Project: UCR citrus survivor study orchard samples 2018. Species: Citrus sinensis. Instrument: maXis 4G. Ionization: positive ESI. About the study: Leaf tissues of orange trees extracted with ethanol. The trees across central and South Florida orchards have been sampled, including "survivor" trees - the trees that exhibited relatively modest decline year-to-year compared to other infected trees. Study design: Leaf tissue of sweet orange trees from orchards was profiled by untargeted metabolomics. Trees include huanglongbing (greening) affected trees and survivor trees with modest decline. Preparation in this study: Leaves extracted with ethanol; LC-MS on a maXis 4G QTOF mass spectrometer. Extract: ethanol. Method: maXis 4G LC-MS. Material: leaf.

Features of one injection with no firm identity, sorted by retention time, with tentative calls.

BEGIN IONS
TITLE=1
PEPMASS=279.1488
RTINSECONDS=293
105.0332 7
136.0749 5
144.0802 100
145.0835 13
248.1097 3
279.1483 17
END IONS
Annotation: [M+H]+ of C18H18N2O; best candidate, uncertain: N-[2-(1H-indol-3-yl)ethyl]-N-methylbenzamide, CN(CCc1c[nH]c2ccccc12)C(=O)c1ccccc1.
Candidates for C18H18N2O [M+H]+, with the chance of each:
N-[2-(1H-indol-3-yl)ethyl]-N-methylbenzamide, CN(CCc1c[nH]c2ccccc12)C(=O)c1ccccc1 (0.68)
none of these (0.32)
Annotated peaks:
105.0332 C7H5O+ (C11H14N2 lost)
136.0749 C8H10NO+ (C10H9N lost)
144.0802 C10H10N+ (C8H9NO lost)
279.1483 precursor

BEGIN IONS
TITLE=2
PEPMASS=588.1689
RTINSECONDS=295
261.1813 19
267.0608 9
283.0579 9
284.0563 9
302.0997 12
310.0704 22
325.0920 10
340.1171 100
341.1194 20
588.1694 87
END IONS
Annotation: Ion C28H30NO13+, likely [M+H]+ of C28H29NO13; structure open.
Annotated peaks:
284.0563 C15H10NO5+
302.0997 C13H18O8+•
310.0704 C17H12NO5+
325.0920 C15H17O8+
340.1171 C19H18NO5+
588.1694 precursor

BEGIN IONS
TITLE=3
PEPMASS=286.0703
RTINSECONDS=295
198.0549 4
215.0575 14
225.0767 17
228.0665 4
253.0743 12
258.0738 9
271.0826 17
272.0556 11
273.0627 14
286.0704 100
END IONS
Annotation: Composition C15H12NO5+; not identified further. A better scan would help confirm this.

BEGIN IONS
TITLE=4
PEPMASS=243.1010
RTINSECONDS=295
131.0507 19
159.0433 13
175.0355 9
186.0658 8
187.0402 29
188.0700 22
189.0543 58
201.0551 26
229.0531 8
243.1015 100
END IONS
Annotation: Composition C15H15O3+; not identified further.

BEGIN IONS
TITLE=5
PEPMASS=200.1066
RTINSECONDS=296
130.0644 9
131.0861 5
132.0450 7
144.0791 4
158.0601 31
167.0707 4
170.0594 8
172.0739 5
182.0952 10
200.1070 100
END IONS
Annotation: Ion C13H14NO+, likely [M+H]+ of C13H13NO; structure open. A better scan would help confirm this.
Candidates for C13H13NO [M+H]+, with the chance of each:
1,2,3,4-Tetrahydro-acridin-9-ol, Oc1c2c(nc3ccccc13)CCCC2 (0.23)
3-(3'-Methyl-2'-butenylidene)-2-indolinone, CC(C)=CC=C1C(=O)Nc2ccccc21 (0.09)
2-(3-methylbut-2-enylidene)-1H-indol-3-one, CC(C)=CC=C1Nc2ccccc2C1=O (0.06)
none of these (0.62)
Annotated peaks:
130.0644 C9H8N+ (C4H6O lost)
131.0861 C10H11+ (C3H3NO lost)
132.0450 C8H6NO+ (C5H8 lost)
158.0601 C10H8NO+ (C3H6 lost)
170.0594 C11H8NO+ (C2H6 lost)
200.1070 precursor

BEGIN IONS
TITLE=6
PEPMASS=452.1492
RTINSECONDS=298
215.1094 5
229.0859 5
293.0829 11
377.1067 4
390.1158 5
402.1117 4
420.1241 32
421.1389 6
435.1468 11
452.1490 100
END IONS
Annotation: Ranked ion formulas (unconfirmed): C20H26N3O7S+ 0.18. Losses from the precursor: CH4O to 420.1241.

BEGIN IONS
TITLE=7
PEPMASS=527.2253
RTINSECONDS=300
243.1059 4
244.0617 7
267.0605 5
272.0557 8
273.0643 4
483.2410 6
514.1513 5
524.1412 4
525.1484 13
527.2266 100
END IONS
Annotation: Best ion formula, uncertain: C27H36NaO9+. A better scan would help confirm this.

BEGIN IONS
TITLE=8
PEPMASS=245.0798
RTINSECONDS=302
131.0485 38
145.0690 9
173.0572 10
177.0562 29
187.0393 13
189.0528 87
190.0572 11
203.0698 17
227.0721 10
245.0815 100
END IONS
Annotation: Ion C12H14NaO4+, likely [M+Na]+ of C12H14O4; structure open. A better scan would help confirm this.
Annotated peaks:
131.0485 C9H7O+ (C3H7NaO3 lost)
173.0572 C9H10NaO2+ (C3H4O2 lost)
189.0528 C9H10NaO3+ (C3H4O lost)
203.0698 C12H11O3+ (H3NaO lost)
